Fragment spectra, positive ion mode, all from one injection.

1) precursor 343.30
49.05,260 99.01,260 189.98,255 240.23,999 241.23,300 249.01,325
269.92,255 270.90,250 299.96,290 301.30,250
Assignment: Best ion formula, uncertain: C19H39N2O3+. RT 23.3 min.

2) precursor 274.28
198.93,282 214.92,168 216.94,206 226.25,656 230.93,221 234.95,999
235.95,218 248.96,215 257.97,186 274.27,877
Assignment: Best ion formula, uncertain: C16H36NO2+. RT 23.4 min.

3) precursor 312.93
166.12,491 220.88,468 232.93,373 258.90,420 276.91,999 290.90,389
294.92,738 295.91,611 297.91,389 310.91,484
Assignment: Likely inorganic or metal-containing ion. (p = 0.65). RT 23.7 min.

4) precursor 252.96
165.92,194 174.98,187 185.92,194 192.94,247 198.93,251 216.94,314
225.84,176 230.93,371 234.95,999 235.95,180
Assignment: Likely inorganic or metal-containing ion. (p = 0.65). RT 24.3 min.

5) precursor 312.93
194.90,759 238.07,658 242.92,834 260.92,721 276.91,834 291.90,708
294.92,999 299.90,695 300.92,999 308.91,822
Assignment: Likely inorganic or metal-containing ion. (p = 0.65). RT 24.3 min.

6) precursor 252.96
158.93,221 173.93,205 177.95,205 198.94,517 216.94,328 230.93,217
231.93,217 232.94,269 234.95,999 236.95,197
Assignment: Likely inorganic or metal-containing ion. (p = 0.65). RT 24.5 min.

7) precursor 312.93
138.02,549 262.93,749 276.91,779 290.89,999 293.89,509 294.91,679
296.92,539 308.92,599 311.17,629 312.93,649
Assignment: Likely inorganic or metal-containing ion. (p = 0.65). RT 25.5 min.

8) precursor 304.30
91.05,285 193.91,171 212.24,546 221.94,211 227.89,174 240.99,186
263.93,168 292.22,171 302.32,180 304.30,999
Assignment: Tentatively Benzododecinium, CCCCCCCCCCCC[N+](C)(C)Cc1ccccc1 or a related isomer (C21H38N, [M]+). RT 25.5 min.

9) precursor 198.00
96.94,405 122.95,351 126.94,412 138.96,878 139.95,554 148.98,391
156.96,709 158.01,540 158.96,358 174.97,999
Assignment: Likely inorganic or metal-containing ion. (p = 0.65). RT 25.6 min.

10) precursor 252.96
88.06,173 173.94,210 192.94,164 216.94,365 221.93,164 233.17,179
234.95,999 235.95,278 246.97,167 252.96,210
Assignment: Likely inorganic or metal-containing ion. (p = 0.65). RT 25.8 min.

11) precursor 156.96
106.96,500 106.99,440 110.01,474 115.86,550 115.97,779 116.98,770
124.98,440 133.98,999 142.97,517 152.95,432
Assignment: Likely inorganic or metal-containing ion. (p = 0.65). RT 26.1 min.

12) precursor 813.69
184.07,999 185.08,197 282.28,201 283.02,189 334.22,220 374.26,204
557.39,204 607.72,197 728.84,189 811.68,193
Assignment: Best ion formula, uncertain: C47H94N2O6P+. RT 32.6 min.

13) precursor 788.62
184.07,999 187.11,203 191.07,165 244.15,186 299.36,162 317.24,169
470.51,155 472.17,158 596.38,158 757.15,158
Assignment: Best ion formula, uncertain: C44H87NO8P+. RT 33.4 min.

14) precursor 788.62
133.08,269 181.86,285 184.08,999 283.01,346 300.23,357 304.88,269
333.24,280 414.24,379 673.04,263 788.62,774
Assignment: A weak lead: PC 36:1, C44H86NO8P, [M+H]+. RT 33.9 min.

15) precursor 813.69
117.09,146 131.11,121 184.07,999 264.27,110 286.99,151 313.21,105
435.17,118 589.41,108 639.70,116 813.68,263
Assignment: Best ion formula, uncertain: C47H94N2O6P+. (p = 0.57). RT 34.6 min.

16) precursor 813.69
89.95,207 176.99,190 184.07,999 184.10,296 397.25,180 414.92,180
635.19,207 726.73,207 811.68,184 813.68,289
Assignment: Best ion formula, uncertain: C47H94N2O6P+. RT 34.8 min.

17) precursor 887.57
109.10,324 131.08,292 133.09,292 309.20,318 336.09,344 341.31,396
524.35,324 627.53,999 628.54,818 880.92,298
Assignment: Best ion formula, uncertain: C47H84O13P+. RT 35.2 min.

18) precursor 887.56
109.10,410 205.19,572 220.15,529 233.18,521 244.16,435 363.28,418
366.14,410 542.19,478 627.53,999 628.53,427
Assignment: A weak lead: PI 38:4, C47H83O13P, [M+H]+. (p = 0.57). RT 35.2 min.

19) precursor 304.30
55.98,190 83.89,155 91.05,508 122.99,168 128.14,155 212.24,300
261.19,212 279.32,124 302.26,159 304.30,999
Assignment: Tentatively Benzododecinium, CCCCCCCCCCCC[N+](C)(C)Cc1ccccc1 or a related isomer (C21H38N, [M]+). RT 36.8 min.

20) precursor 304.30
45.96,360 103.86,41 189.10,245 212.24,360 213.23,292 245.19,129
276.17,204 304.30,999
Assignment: Composition C21H38N+; not identified further. A better scan would help confirm this. RT 42.4 min.

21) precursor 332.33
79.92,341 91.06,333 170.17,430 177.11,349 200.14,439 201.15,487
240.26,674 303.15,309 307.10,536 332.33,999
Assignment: Composition C23H42N+; not identified further. RT 43.4 min.

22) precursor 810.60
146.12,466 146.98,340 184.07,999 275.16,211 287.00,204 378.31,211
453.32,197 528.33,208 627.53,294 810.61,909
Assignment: Likely formula C46H84NO8P ([M+H]+, ion C46H85NO8P+). (p = 0.74). RT 44.1 min.

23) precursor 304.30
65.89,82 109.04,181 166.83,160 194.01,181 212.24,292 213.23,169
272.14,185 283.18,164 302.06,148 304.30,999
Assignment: Best ion formula, uncertain: C21H38N+. A better scan would help confirm this. RT 44.4 min.

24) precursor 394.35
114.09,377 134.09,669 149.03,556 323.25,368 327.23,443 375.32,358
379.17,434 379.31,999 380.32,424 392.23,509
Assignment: Best ion formula, uncertain: C28H44N+. The call may need more than this one scan. RT 44.5 min.

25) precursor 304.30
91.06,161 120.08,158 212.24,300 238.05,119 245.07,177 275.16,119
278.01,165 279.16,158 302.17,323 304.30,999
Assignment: Best ion formula, uncertain: C21H38N+. RT 44.9 min.

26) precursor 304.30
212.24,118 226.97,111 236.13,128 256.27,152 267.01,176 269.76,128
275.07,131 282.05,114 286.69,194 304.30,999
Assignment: Composition C21H38N+; not identified further. A better scan would help confirm this. RT 44.9 min.

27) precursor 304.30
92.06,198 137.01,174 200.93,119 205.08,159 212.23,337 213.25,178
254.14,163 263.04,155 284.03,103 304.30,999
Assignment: Best ion formula, uncertain: C21H38N+. A better scan would help confirm this. RT 45.9 min.

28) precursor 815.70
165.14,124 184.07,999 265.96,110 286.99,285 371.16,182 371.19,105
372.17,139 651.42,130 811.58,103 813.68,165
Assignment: Probably SM 42:1;O2, C47H95N2O6P, as [M+H]+. RT 46.1 min.

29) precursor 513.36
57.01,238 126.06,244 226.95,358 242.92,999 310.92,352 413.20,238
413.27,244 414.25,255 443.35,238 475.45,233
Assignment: Best ion formula, uncertain: C32H49O5+. The call may need more than this one scan. RT 47.2 min.

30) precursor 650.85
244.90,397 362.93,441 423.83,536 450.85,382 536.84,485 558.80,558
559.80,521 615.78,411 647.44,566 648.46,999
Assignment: Likely inorganic or metal-containing ion. (p = 0.65). RT 47.3 min.

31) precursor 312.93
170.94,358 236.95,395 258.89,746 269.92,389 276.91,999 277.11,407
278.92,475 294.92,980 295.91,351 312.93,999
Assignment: Likely inorganic or metal-containing ion. (p = 0.65). RT 47.5 min.

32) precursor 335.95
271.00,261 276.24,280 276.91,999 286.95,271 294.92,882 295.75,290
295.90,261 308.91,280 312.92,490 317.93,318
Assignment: Likely inorganic or metal-containing ion. (p = 0.65). RT 47.6 min.

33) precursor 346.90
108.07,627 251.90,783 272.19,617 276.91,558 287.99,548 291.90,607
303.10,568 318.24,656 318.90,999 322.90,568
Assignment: Likely inorganic or metal-containing ion. (p = 0.65). RT 47.8 min.

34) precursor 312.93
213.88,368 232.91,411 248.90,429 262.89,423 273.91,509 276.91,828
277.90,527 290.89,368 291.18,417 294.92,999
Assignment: Likely inorganic or metal-containing ion. (p = 0.65). RT 48.0 min.

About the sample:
Acquired on: maXis
Run type: medium control
Material: plant feed
Dose: 2 mg per 100 uL
Project: Autism MIA mouse model 20140808
MassIVE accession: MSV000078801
